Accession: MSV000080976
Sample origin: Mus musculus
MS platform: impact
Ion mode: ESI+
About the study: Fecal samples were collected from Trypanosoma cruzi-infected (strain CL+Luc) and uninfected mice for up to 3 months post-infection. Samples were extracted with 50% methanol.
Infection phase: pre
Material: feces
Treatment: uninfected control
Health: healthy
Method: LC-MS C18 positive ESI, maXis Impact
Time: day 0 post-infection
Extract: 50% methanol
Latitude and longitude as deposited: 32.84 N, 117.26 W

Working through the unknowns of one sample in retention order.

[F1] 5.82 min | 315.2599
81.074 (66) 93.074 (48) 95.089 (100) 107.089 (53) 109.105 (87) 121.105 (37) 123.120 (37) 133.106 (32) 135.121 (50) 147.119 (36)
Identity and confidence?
Formula: undetermined. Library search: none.

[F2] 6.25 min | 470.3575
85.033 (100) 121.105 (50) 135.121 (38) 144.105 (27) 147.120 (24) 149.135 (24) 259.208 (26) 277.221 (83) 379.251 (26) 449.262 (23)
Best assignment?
Formula: undetermined. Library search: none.

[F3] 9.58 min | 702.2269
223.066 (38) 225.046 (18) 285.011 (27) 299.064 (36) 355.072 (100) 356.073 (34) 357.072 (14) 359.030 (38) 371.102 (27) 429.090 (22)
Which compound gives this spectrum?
Likely siloxane background ion.

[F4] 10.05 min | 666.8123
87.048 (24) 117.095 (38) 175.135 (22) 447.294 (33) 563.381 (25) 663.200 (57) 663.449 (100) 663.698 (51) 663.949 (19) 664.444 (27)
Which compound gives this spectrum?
Likely inorganic or metal-containing ion. A better scan would help confirm this.

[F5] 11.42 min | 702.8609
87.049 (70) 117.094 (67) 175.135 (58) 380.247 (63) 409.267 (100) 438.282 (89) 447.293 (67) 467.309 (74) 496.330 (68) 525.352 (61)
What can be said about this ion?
Likely salt cluster ion: C7H14O21P2Na9+. A better scan would help confirm this.

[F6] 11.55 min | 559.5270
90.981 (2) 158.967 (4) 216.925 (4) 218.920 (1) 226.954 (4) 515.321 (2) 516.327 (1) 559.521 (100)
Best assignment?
Likely inorganic or metal-containing ion.

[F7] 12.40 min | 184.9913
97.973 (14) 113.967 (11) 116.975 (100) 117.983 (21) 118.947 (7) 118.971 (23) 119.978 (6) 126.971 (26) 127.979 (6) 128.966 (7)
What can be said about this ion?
Likely inorganic or metal-containing ion.

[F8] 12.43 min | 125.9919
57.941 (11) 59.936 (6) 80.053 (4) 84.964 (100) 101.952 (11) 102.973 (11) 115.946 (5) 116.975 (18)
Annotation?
Likely inorganic or metal-containing ion.
